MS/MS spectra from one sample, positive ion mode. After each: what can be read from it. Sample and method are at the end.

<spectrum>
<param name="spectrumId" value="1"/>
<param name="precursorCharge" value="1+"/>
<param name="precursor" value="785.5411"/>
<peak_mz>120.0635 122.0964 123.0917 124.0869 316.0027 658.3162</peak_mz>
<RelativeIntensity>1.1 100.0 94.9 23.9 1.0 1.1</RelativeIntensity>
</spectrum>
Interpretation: No confident formula. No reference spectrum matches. RT = 11.4 min

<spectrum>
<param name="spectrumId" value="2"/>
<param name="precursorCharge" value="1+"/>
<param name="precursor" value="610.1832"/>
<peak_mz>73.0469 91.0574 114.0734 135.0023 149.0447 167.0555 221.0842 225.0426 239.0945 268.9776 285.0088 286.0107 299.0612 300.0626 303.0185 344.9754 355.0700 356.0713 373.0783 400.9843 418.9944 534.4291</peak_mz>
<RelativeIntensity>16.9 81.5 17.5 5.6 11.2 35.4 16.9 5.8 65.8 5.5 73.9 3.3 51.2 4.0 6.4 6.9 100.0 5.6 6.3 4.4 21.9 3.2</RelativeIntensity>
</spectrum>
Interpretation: Likely siloxane background ion. RT = 11.9 min

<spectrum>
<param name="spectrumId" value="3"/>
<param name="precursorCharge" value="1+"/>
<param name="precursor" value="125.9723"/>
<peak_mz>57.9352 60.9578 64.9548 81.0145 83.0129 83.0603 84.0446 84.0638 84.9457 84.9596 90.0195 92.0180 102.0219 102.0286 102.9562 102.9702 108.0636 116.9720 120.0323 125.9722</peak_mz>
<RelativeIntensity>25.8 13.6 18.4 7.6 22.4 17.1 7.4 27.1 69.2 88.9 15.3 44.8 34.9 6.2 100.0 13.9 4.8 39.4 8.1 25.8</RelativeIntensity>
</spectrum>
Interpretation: No confident formula. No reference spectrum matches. RT = 12.0 min

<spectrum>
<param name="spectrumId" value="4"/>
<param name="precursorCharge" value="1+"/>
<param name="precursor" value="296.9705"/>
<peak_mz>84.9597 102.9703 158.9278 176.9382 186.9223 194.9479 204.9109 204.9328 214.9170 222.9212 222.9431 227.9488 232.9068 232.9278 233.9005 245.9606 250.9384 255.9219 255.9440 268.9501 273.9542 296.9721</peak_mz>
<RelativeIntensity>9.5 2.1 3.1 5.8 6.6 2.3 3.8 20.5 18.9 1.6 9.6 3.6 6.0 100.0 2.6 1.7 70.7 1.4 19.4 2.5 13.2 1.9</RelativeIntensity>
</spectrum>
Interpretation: Likely inorganic or metal-containing ion. RT = 12.0 min

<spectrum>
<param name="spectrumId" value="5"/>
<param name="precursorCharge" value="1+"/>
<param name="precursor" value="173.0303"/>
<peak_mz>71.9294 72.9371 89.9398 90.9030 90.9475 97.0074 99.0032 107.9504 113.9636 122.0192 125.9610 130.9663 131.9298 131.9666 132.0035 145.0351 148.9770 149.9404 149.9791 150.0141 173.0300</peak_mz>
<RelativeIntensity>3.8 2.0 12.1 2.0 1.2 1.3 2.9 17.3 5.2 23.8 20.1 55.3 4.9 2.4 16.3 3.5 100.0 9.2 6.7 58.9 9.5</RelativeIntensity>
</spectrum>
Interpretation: Likely inorganic or metal-containing ion. RT = 12.5 min

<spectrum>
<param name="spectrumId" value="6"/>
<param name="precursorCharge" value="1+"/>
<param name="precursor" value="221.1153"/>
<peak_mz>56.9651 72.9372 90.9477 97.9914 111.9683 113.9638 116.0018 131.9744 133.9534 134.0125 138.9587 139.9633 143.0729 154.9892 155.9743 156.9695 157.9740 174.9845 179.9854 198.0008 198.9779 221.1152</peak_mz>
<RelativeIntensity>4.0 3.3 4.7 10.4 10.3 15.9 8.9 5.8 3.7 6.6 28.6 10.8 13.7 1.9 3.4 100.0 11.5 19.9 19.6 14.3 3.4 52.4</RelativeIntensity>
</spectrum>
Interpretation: Composition C16H14N+; not identified further. What was isolated is the M+1 isotope of that ion. RT = 12.8 min

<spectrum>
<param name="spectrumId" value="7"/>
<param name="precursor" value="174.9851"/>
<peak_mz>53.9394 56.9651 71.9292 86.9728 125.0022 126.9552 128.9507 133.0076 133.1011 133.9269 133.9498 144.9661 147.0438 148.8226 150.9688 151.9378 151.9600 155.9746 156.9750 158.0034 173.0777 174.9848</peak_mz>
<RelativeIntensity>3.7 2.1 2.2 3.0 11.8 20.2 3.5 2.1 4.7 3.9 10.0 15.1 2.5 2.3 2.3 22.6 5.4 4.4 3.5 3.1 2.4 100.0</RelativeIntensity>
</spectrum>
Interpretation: Likely inorganic or metal-containing ion. RT = 14.5 min

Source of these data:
MS platform: Q Exactive
Method: LC-MS/MS, Q Exactive, DDA
Run type: blank
Data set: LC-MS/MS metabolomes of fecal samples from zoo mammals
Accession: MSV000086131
